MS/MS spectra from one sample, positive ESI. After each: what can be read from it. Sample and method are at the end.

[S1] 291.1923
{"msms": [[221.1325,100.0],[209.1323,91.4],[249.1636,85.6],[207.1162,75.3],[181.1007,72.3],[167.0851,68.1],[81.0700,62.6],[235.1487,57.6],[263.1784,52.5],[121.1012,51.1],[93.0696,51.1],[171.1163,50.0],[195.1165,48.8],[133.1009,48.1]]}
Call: Fragments with one fitting formula: 121.1012 C9H13+, 93.0696 C7H9+, 81.0700 C6H9+. Observed at 6.3 min.

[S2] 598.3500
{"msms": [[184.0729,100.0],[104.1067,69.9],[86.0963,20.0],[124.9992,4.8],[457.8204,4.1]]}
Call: Best ion formula, uncertain: C31H53NO8P+. Observed at 5.8 min.
Assigned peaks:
  86.0963 = C5H12N+
  104.1067 = C5H14NO+
  124.9992 = C2H6O4P+
  184.0729 = C5H15NO4P+

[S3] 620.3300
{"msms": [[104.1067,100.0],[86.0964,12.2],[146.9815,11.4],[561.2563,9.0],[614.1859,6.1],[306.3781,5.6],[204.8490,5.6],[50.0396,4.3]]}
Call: Best ion formula, uncertain: C31H52NNaO8P+. Observed at 5.7 min.
Assigned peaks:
  86.0964 = C5H12N+
  104.1067 = C5H14NO+
  146.9815 = C2H5NaO4P+
  561.2563 = C28H43NaO8P+

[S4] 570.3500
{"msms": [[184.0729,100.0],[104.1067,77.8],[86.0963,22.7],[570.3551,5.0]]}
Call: Formula candidates: C30H49N3NaO6+ 0.29. Fragments with one fitting formula: 104.1067 C5H14NO+, 86.0963 C5H12N+. Often a marker: 104.1067 (choline); isomers are possible. Observed at 5.4 min.

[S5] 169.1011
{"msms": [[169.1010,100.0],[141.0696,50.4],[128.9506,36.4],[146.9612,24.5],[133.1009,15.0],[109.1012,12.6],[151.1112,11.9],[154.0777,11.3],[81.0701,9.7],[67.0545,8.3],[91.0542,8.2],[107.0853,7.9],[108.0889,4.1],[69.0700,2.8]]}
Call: Best ion formula, uncertain: C13H13+. Possibly formed in the source. Observed at 6.3 min.

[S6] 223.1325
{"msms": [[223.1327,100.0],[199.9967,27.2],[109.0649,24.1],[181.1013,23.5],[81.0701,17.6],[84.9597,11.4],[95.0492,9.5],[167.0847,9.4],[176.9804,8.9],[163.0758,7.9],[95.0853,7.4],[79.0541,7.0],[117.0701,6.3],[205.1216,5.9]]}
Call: Ion formula C13H19O3+; adduct and structure open. Observed at 5.8 min.
Assigned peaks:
  79.0541 = C6H7+
  81.0701 = C6H9+
  95.0492 = C6H7O+
  95.0853 = C7H11+
  109.0649 = C7H9O+
  117.0701 = C9H9+
  163.0758 = C10H11O2+
  205.1216 = C13H17O2+
  223.1327 = precursor

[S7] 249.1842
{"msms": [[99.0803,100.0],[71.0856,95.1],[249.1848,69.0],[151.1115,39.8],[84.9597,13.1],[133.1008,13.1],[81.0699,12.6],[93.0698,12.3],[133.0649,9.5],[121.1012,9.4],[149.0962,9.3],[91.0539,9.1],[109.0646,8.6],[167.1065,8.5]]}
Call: A weak lead: FA 16:3;O, C16H26O3, [M+H-H2O]+. Observed at 5.9 min.
Assigned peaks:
  71.0856 = C5H11+
  81.0699 = C6H9+
  91.0539 = C7H7+
  93.0698 = C7H9+
  99.0803 = C6H11O+
  109.0646 = C7H9O+
  121.1012 = C9H13+
  133.0649 = C9H9O+
  133.1008 = C10H13+
  149.0962 = C10H13O+
  151.1115 = C10H15O+
  167.1065 = C10H15O2+
  249.1848 = precursor

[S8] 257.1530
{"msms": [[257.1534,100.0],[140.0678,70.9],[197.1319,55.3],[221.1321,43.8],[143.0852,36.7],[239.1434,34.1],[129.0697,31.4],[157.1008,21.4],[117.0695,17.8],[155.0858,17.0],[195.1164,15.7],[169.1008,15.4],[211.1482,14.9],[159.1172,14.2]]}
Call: Ion formula C17H21O2+; adduct and structure open. Observed at 6.3 min.
Assigned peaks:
  117.0695 = C9H9+
  129.0697 = C10H9+
  143.0852 = C11H11+
  155.0858 = C12H11+
  157.1008 = C12H13+
  159.1172 = C12H15+
  169.1008 = C13H13+
  195.1164 = C15H15+
  197.1319 = C15H17+
  211.1482 = C16H19+
  221.1321 = C17H17+
  239.1434 = C17H19O+
  257.1534 = precursor

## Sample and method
Sample origin: Mus musculus
Instrument: Q Exactive
Preparation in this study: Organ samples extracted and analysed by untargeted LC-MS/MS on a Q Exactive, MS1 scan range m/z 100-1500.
Run details: sex: female; material: heart
Dataset: ABX 3D Mouse Plates 22-28
Tags: 3DMouse
